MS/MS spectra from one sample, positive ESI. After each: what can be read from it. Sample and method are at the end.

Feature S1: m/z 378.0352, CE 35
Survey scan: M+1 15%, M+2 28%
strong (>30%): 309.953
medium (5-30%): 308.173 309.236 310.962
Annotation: Likely inorganic or metal-containing ion. Confidence 0.80. Retention 42.7 min.

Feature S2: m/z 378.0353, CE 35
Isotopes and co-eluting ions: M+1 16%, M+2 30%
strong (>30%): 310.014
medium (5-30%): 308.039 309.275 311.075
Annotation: Likely inorganic or metal-containing ion. A better scan would help confirm this. Confidence 0.78. Retention 42.7 min.

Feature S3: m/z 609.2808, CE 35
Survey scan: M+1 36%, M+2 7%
strong (>30%): 397.234 398.230 448.223 449.239 578.292
medium (5-30%): 195.048 [C6H11O7+] 196.084 236.152 365.243 [C20H33N2O4+] 366.256 368.082 369.181 [C21H25N2O4+] 436.211 [C26H30NO5+] 437.235 [C27H33O5+]
weak (<5%): 237.220 435.315 592.419 593.332
Annotation: Tentatively Reserpine, COC(=O)C1C2CC3c4[nH]c5cc(OC)ccc5c4CCN3CC2CC(OC(=O)c2cc(OC)c(OC)c(OC)c2)C1OC (C33H40N2O9, [M+H]+). A better scan would help confirm this. Confidence 0.52. Retention 42.8 min.
Ranked candidates for C33H40N2O9 [M+H]+: Reserpine, COC(=O)C1C2CC3c4[nH]c5cc(OC)ccc5c4CCN3CC2CC(OC(=O)c2cc(OC)c(OC)c(OC)c2)C1OC (0.52); Methoserpidine, COC(=O)C1C2CC3c4[nH]c5ccc(OC)cc5c4CCN3CC2CC(OC(=O)c2cc(OC)c(OC)c(OC)c2)C1OC (0.20); none of these (0.28)

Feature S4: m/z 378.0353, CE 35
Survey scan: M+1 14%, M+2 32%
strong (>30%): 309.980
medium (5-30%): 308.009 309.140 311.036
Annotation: Likely inorganic or metal-containing ion. A better scan would help confirm this. Confidence 0.78. Retention 42.8 min.

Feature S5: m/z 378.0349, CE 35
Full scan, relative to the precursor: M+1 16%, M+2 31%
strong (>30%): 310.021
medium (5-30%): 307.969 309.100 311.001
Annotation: Likely inorganic or metal-containing ion. A better scan would help confirm this. Confidence 0.78. Retention 42.8 min.

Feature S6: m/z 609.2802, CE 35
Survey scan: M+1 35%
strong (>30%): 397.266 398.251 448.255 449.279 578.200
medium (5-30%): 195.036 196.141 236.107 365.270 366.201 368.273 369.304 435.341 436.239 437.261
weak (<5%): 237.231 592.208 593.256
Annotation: Ion formula probably C33H41N2O9+. A better scan would help confirm this. Retention 42.8 min.

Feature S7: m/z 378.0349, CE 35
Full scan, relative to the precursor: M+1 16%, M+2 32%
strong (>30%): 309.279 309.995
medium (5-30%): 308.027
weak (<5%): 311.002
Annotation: Likely inorganic or metal-containing ion. A better scan would help confirm this. Confidence 0.78. Retention 42.8 min.

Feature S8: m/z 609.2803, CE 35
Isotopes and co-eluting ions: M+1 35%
strong (>30%): 397.195 398.231 [C24H32NO4+] 448.182 449.222 [C30H29N2O2+] 578.294
medium (5-30%): 195.066 [C10H11O4+] 196.170 [C12H22NO+] 236.170 365.230 366.277 368.194 369.221 436.360 437.257 577.413
weak (<5%): 224.147 237.168 435.423 592.315 593.250
Annotation: Tentatively Reserpine, COC(=O)C1C2CC3c4[nH]c5cc(OC)ccc5c4CCN3CC2CC(OC(=O)c2cc(OC)c(OC)c(OC)c2)C1OC (C33H40N2O9, [M+H]+). A better scan would help confirm this. Confidence 0.52. Retention 42.9 min.
Ranked candidates for C33H40N2O9 [M+H]+: Reserpine, COC(=O)C1C2CC3c4[nH]c5cc(OC)ccc5c4CCN3CC2CC(OC(=O)c2cc(OC)c(OC)c(OC)c2)C1OC (0.52); Methoserpidine, COC(=O)C1C2CC3c4[nH]c5ccc(OC)cc5c4CCN3CC2CC(OC(=O)c2cc(OC)c(OC)c(OC)c2)C1OC (0.20); none of these (0.28)

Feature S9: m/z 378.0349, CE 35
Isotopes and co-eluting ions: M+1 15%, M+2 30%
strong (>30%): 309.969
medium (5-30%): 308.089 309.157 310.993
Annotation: Likely inorganic or metal-containing ion. A better scan would help confirm this. Confidence 0.78. Retention 42.9 min.

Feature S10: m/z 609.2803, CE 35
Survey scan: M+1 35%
strong (>30%): 397.205 398.267 448.195 449.246 578.273
medium (5-30%): 195.116 [C15H15+] 236.151 365.209 366.328 368.223 [C23H30NO3+] 369.169 436.216 [C26H30NO5+] 437.255 577.425
weak (<5%): 196.136 237.204 435.349 592.262
Annotation: [M+H]+ of C33H40N2O9; a weak lead is Reserpine, COC(=O)C1C2CC3c4[nH]c5cc(OC)ccc5c4CCN3CC2CC(OC(=O)c2cc(OC)c(OC)c(OC)c2)C1OC or something close to it. Confidence 0.52. Retention 42.9 min.
Ranked candidates for C33H40N2O9 [M+H]+: Reserpine, COC(=O)C1C2CC3c4[nH]c5cc(OC)ccc5c4CCN3CC2CC(OC(=O)c2cc(OC)c(OC)c(OC)c2)C1OC (0.32); Methoserpidine, COC(=O)C1C2CC3c4[nH]c5ccc(OC)cc5c4CCN3CC2CC(OC(=O)c2cc(OC)c(OC)c(OC)c2)C1OC (0.06); none of these (0.62)

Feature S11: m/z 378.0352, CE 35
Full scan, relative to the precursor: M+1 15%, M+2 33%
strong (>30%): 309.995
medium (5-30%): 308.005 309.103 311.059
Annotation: Likely inorganic or metal-containing ion. A better scan would help confirm this. Confidence 0.78. Retention 42.9 min.

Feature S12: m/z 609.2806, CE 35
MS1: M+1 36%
strong (>30%): 397.152 398.249 [C28H32NO+] 448.209 449.234 [C28H33O5+] 578.298
medium (5-30%): 195.090 196.089 236.217 365.248 [C25H33O2+] 366.242 [C24H32NO2+] 368.245 [C20H34NO5+] 369.267 436.186 437.142 577.234 592.176
weak (<5%): 174.194 593.278
Annotation: Tentatively Reserpine, COC(=O)C1C2CC3c4[nH]c5cc(OC)ccc5c4CCN3CC2CC(OC(=O)c2cc(OC)c(OC)c(OC)c2)C1OC (C33H40N2O9, [M+H]+). A better scan would help confirm this. Confidence 0.58. Retention 42.9 min.
Ranked candidates for C33H40N2O9 [M+H]+: Reserpine, COC(=O)C1C2CC3c4[nH]c5cc(OC)ccc5c4CCN3CC2CC(OC(=O)c2cc(OC)c(OC)c(OC)c2)C1OC (0.58); Methoserpidine, COC(=O)C1C2CC3c4[nH]c5ccc(OC)cc5c4CCN3CC2CC(OC(=O)c2cc(OC)c(OC)c(OC)c2)C1OC (0.06); none of these (0.36)

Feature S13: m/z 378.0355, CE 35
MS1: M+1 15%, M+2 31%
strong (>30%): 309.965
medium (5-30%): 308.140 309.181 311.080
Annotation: Likely inorganic or metal-containing ion. A better scan would help confirm this. Confidence 0.78. Retention 42.9 min.

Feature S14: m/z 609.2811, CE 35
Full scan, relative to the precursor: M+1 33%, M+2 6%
strong (>30%): 397.195 398.244 448.194 449.200 578.252
medium (5-30%): 195.022 196.070 236.151 365.223 366.262 368.137 369.273 436.184 437.131 [C23H21N2O7+] 577.339
weak (<5%): 174.142 237.252 435.236 592.392
Annotation: Tentatively Reserpine, COC(=O)C1C2CC3c4[nH]c5cc(OC)ccc5c4CCN3CC2CC(OC(=O)c2cc(OC)c(OC)c(OC)c2)C1OC (C33H40N2O9, [M+H]+). A better scan would help confirm this. Confidence 0.58. Retention 43.0 min.
Ranked candidates for C33H40N2O9 [M+H]+: Reserpine, COC(=O)C1C2CC3c4[nH]c5cc(OC)ccc5c4CCN3CC2CC(OC(=O)c2cc(OC)c(OC)c(OC)c2)C1OC (0.58); Methoserpidine, COC(=O)C1C2CC3c4[nH]c5ccc(OC)cc5c4CCN3CC2CC(OC(=O)c2cc(OC)c(OC)c(OC)c2)C1OC (0.06); none of these (0.36)

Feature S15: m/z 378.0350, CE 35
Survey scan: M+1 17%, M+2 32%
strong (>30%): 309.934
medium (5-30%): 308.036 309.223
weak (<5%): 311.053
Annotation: Likely inorganic or metal-containing ion. A better scan would help confirm this. Confidence 0.78. Retention 43.0 min.

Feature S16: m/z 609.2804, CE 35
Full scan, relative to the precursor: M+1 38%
strong (>30%): 397.195 398.213 [C27H28NO2+] 448.158 [C22H26NO9+] 449.188 [C22H29N2O8+] 578.268
medium (5-30%): 195.091 [C13H11N2+] 196.094 236.178 365.190 366.183 368.210 369.261 436.237 437.240
weak (<5%): 192.096 224.018 237.156 577.194 592.305 593.355
Annotation: Tentatively Reserpine, COC(=O)C1C2CC3c4[nH]c5cc(OC)ccc5c4CCN3CC2CC(OC(=O)c2cc(OC)c(OC)c(OC)c2)C1OC (C33H40N2O9, [M+H]+). A better scan would help confirm this. Confidence 0.58. Retention 43.0 min.
Ranked candidates for C33H40N2O9 [M+H]+: Reserpine, COC(=O)C1C2CC3c4[nH]c5cc(OC)ccc5c4CCN3CC2CC(OC(=O)c2cc(OC)c(OC)c(OC)c2)C1OC (0.58); Methoserpidine, COC(=O)C1C2CC3c4[nH]c5ccc(OC)cc5c4CCN3CC2CC(OC(=O)c2cc(OC)c(OC)c(OC)c2)C1OC (0.06); none of these (0.36)

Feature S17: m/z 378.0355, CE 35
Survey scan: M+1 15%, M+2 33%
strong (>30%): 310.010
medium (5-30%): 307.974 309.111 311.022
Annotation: Likely inorganic or metal-containing ion. A better scan would help confirm this. Confidence 0.78. Retention 43.0 min.

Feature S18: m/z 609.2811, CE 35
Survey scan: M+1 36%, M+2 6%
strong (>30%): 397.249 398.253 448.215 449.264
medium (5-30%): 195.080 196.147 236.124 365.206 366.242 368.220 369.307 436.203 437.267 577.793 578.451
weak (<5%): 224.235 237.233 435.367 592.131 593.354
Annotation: Ion formula probably C33H41N2O9+. A better scan would help confirm this. Retention 43.0 min.

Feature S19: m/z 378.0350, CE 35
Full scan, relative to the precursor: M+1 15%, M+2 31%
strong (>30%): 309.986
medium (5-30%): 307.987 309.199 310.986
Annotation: Likely inorganic or metal-containing ion. A better scan would help confirm this. Confidence 0.78. Retention 43.0 min.

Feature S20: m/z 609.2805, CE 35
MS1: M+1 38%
strong (>30%): 397.195 398.230 448.240 449.183 [C23H29O9+] 578.240 [C32H36NO9+ (CH5N lost)]
medium (5-30%): 195.100 [C11H15O3+] 196.092 236.162 365.191 366.243 [C24H32NO2+] 368.136 [C17H22NO8+] 369.295 436.228 [C30H30NO2+] 437.247 577.333
weak (<5%): 237.211 435.201 592.206 593.202
Annotation: Tentatively Reserpine, COC(=O)C1C2CC3c4[nH]c5cc(OC)ccc5c4CCN3CC2CC(OC(=O)c2cc(OC)c(OC)c(OC)c2)C1OC (C33H40N2O9, [M+H]+). A better scan would help confirm this. Confidence 0.52. Retention 43.0 min.
Ranked candidates for C33H40N2O9 [M+H]+: Reserpine, COC(=O)C1C2CC3c4[nH]c5cc(OC)ccc5c4CCN3CC2CC(OC(=O)c2cc(OC)c(OC)c(OC)c2)C1OC (0.52); Methoserpidine, COC(=O)C1C2CC3c4[nH]c5ccc(OC)cc5c4CCN3CC2CC(OC(=O)c2cc(OC)c(OC)c(OC)c2)C1OC (0.20); none of these (0.28)

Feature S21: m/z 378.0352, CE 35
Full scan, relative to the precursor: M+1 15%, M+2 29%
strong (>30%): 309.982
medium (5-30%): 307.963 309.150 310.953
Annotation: Likely inorganic or metal-containing ion. Confidence 0.65. Retention 43.1 min.

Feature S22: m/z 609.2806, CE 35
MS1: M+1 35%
strong (>30%): 397.222 398.250 448.196 [C23H30NO8+] 449.240 578.309
medium (5-30%): 195.101 [C11H15O3+] 196.123 236.155 365.172 366.280 [C25H36NO+] 368.194 369.273 436.211 [C26H30NO5+] 437.236 577.515
weak (<5%): 237.106 [C8H17N2O6+] 435.381 592.360 593.363
Annotation: Tentatively Reserpine, COC(=O)C1C2CC3c4[nH]c5cc(OC)ccc5c4CCN3CC2CC(OC(=O)c2cc(OC)c(OC)c(OC)c2)C1OC (C33H40N2O9, [M+H]+). A better scan would help confirm this. Confidence 0.58. Retention 43.1 min.
Ranked candidates for C33H40N2O9 [M+H]+: Reserpine, COC(=O)C1C2CC3c4[nH]c5cc(OC)ccc5c4CCN3CC2CC(OC(=O)c2cc(OC)c(OC)c(OC)c2)C1OC (0.58); Methoserpidine, COC(=O)C1C2CC3c4[nH]c5ccc(OC)cc5c4CCN3CC2CC(OC(=O)c2cc(OC)c(OC)c(OC)c2)C1OC (0.06); none of these (0.36)

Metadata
Listed for the study as a whole: Jatropha curcas, blank sample
MS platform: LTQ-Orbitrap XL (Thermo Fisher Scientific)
Run details: isolate: KDRI2022_SE15_JC0004; dev stage: stage 4; organism: Jatropha curcas
Data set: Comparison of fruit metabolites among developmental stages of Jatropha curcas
